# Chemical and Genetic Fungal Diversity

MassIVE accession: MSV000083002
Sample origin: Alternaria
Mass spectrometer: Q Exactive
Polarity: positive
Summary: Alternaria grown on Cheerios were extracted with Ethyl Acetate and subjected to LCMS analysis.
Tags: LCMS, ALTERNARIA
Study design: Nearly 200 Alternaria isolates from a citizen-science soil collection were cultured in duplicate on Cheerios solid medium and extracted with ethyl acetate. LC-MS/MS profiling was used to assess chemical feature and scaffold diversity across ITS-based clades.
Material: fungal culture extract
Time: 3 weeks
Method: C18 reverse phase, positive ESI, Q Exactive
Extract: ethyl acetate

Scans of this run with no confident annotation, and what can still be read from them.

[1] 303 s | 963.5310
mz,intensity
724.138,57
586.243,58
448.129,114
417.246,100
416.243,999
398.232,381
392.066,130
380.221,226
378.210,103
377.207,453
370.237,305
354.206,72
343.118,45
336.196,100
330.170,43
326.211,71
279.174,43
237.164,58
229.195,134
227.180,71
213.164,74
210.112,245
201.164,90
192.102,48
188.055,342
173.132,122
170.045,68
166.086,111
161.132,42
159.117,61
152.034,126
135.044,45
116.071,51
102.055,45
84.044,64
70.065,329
Low-mass fragments fit 173.132 C13H17+, 170.045 C7H8NO4+, 166.086 C9H12NO2+, 159.117 C12H15+, 116.071 C5H10NO2+, 84.044 C4H6NO+, 70.065 C4H8N+. No formula scored well. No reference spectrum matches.

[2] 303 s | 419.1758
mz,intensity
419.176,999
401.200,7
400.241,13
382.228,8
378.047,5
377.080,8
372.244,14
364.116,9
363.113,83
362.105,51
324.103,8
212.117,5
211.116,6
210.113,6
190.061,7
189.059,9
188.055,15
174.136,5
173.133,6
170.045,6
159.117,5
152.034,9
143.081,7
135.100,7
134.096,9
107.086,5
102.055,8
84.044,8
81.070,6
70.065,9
Losses from the precursor: C4H8 to 363.113. Low-mass fragments fit 173.133 C13H17+, 170.045 C7H8NO4+, 159.117 C12H15+, 143.081 C6H11N2O2+, 134.096 C9H12N+, 107.086 C8H11+, 102.055 C4H8NO2+, 84.044 C4H6NO+, 81.070 C6H9+, 70.065 C4H8N+. No formula scored well. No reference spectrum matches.

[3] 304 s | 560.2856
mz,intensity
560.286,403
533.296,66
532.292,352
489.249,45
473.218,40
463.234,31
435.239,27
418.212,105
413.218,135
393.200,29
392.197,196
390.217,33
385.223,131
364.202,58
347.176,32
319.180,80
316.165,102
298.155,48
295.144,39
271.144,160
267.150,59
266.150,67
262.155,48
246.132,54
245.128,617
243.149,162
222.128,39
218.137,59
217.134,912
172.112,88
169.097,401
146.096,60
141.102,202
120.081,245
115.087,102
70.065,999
Best ion formula, uncertain: C30H42NO9+. This ion alone may not settle the call.

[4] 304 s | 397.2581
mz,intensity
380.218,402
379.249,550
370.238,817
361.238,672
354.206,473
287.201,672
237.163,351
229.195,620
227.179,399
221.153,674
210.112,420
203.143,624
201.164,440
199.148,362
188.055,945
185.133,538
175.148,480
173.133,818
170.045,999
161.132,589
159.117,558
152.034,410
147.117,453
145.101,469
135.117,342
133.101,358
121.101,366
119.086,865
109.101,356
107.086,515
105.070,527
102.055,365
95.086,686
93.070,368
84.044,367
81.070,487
The ion is C22H37O6+. This scan alone may not settle the call.
Assigned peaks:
- 81.070 C6H9+
- 93.070 C7H9+
- 95.086 C7H11+
- 105.070 C8H9+
- 107.086 C8H11+
- 109.101 C8H13+
- 119.086 C9H11+
- 121.101 C9H13+
- 133.101 C10H13+
- 135.117 C10H15+
- 145.101 C11H13+
- 147.117 C11H15+
- 159.117 C12H15+
- 161.132 C12H17+
- 173.133 C13H17+
- 175.148 C13H19+
- 185.133 C14H17+
- 199.148 C15H19+
- 201.164 C15H21+
- 203.143 C14H19O+
- 221.153 C14H21O2+
- 229.195 C17H25+
- 287.201 C19H27O2+
- 361.238 C22H33O4+

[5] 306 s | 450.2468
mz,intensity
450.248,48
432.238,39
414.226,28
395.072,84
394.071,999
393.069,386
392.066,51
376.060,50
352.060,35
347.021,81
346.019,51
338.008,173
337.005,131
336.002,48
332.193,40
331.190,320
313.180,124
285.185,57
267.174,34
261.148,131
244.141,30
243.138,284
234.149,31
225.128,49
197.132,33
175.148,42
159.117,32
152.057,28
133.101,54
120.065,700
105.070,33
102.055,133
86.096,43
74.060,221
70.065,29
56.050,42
C24H36NO7+; most likely C24H35NO7 as [M+H]+. No structure assigned.
Assigned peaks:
- 56.050 C3H6N+
- 74.060 C3H8NO+
- 86.096 C5H12N+
- 102.055 C4H8NO2+
- 120.065 C4H10NO3+
- 133.101 C10H13+
- 175.148 C13H19+
- 225.128 C16H17O+
- 243.138 C16H19O2+
- 261.148 C16H21O3+
- 285.185 C19H25O2+
- 313.180 C20H25O3+
- 331.190 C20H27O4+
- 450.248 C24H36NO7+ (precursor)

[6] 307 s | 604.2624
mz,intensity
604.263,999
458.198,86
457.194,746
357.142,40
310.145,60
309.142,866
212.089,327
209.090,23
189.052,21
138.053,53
C31H39N3NaO8+; most likely C31H39N3O8 as [M+Na]+. No structure assigned.
Assigned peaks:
- 138.053 C5H9NNaO2+
- 212.089 C8H15NNaO4+
- 309.142 C13H22N2NaO5+
- 357.142 C17H22N2NaO5+
- 457.194 C22H30N2NaO7+
- 604.263 C31H39N3NaO8+ (precursor)

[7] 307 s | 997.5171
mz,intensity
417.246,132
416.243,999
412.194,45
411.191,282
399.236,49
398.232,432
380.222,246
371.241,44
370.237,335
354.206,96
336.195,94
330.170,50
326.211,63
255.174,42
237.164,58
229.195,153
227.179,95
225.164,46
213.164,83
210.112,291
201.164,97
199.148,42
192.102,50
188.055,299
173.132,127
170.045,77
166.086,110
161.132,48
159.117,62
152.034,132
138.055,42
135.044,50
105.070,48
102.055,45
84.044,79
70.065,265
Low-mass fragments fit 173.132 C13H17+, 170.045 C7H8NO4+, 159.117 C12H15+, 84.044 C4H6NO+, 70.065 C4H8N+. No formula scored well. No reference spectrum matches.

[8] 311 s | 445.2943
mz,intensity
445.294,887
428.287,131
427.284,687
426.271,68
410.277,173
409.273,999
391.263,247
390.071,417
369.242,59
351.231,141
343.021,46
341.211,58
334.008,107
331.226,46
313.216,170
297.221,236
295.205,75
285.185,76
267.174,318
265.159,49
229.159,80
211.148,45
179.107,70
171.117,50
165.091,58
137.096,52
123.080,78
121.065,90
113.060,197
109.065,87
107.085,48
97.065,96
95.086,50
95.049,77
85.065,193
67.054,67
C27H41O5+; most likely C27H40O5 as [M+H]+. No structure assigned.
Assigned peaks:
- 67.054 C5H7+
- 85.065 C5H9O+
- 95.049 C6H7O+
- 95.086 C7H11+
- 97.065 C6H9O+
- 107.085 C8H11+
- 109.065 C7H9O+
- 113.060 C6H9O2+
- 121.065 C8H9O+
- 123.080 C8H11O+
- 137.096 C9H13O+
- 165.091 C10H13O2+
- 171.117 C13H15+
- 179.107 C11H15O2+
- 211.148 C16H19+
- 229.159 C16H21O+
- 267.174 C19H23O+
- 285.185 C19H25O2+
- 295.205 C21H27O+
- 297.221 C21H29O+
- 313.216 C21H29O2+
- 331.226 C21H31O3+
- 341.211 C22H29O3+
- 351.231 C24H31O2+
- 369.242 C24H33O3+
- 391.263 C27H35O2+
- 409.273 C27H37O3+
- 427.284 C27H39O4+
- 445.294 C27H41O5+ (precursor)

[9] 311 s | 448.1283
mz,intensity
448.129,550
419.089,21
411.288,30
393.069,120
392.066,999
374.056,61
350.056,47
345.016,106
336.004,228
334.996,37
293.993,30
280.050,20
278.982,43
Likely metal adduct ion.

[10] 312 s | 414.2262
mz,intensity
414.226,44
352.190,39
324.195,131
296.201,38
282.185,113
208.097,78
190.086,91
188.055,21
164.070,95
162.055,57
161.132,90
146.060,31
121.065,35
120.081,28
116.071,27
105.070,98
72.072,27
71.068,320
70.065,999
Best ion formula, uncertain: C24H32NO5+. This scan alone may not settle the call.
Assigned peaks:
- 70.065 C4H8N+
- 105.070 C8H9+
- 161.132 C12H17+
- 162.055 C9H8NO2+
- 164.070 C9H10NO2+
- 190.086 C11H12NO2+
- 208.097 C11H14NO3+
- 282.185 C19H24NO+
- 324.195 C21H26NO2+
- 414.226 C24H32NO5+ (precursor)

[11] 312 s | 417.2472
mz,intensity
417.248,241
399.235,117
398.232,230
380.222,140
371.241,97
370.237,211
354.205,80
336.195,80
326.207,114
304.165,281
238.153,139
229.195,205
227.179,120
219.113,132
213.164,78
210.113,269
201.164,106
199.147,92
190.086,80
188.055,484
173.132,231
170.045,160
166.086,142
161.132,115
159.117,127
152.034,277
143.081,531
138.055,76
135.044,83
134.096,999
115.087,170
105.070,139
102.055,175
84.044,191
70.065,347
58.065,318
Low-mass fragments fit 173.132 C13H17+, 170.045 C7H8NO4+, 161.132 C12H17+, 159.117 C12H15+, 143.081 C6H11N2O2+, 138.055 C7H8NO2+, 134.096 C9H12N+, 115.087 C5H11N2O+, 105.070 C8H9+, 102.055 C4H8NO2+, 84.044 C4H6NO+, 70.065 C4H8N+, 58.065 C3H8N+. Candidate ion formulas, none certain: C20H34N4NaO4+ (87% of fragment height). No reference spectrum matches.

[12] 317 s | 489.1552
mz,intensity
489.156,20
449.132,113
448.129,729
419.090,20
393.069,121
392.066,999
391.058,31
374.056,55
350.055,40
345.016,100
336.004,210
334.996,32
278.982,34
No formula scored well. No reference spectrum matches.

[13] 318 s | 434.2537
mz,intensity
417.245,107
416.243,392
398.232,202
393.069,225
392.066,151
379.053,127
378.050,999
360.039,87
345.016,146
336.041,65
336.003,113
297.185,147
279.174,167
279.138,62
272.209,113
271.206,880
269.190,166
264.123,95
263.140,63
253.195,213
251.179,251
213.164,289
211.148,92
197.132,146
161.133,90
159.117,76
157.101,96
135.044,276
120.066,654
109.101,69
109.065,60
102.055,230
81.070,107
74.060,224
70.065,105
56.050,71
C24H36NO6+; most likely C24H35NO6 as [M+H]+. No structure assigned.
Assigned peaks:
- 56.050 C3H6N+
- 70.065 C4H8N+
- 74.060 C3H8NO+
- 81.070 C6H9+
- 102.055 C4H8NO2+
- 109.065 C7H9O+
- 109.101 C8H13+
- 120.066 C4H10NO3+
- 135.044 C8H7O2+
- 157.101 C12H13+
- 159.117 C12H15+
- 161.133 C12H17+
- 197.132 C15H17+
- 211.148 C16H19+
- 213.164 C16H21+
- 251.179 C19H23+
- 253.195 C19H25+
- 264.123 C14H18NO4+
- 269.190 C19H25O+
- 271.206 C19H27O+
- 297.185 C20H25O2+
- 398.232 C24H32NO4+
- 416.243 C24H34NO5+

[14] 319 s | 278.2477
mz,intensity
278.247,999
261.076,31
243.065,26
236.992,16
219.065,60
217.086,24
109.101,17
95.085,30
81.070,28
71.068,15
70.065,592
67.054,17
C18H32NO+; most likely C18H31NO as [M+H]+. No structure assigned.
Assigned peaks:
- 70.065 C4H8N+
- 81.070 C6H9+
- 95.085 C7H11+
- 278.247 C18H32NO+ (precursor)

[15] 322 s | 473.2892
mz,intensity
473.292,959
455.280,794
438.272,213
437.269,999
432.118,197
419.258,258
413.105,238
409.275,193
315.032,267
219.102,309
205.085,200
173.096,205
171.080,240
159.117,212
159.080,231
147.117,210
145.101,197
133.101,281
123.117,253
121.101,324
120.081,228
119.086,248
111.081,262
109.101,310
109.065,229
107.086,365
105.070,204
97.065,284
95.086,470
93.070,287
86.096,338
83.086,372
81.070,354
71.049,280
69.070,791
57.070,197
Losses from the precursor: 2 H2O to 437.269, 3 H2O to 419.258. Low-mass fragments fit 159.117 C12H15+, 147.117 C11H15+, 145.101 C11H13+, 133.101 C10H13+, 123.117 C9H15+, 121.101 C9H13+, 120.081 C8H10N+, 119.086 C9H11+, 111.081 C7H11O+, 109.101 C8H13+, 109.065 C7H9O+, 107.086 C8H11+, 105.070 C8H9+, 97.065 C6H9O+, 95.086 C7H11+, 93.070 C7H9+, 86.096 C5H12N+, 83.086 C6H11+, 81.070 C6H9+, 71.049 C4H7O+, 69.070 C5H9+, 57.070 C4H9+. No formula scored well. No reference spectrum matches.

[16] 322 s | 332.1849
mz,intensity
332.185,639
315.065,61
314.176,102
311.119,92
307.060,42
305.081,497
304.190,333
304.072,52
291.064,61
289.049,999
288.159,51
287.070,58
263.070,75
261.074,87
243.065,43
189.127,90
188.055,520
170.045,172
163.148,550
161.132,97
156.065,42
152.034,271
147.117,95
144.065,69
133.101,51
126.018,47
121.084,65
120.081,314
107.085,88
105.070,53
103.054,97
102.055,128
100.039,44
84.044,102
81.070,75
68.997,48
The ion is C19H26NO4+.
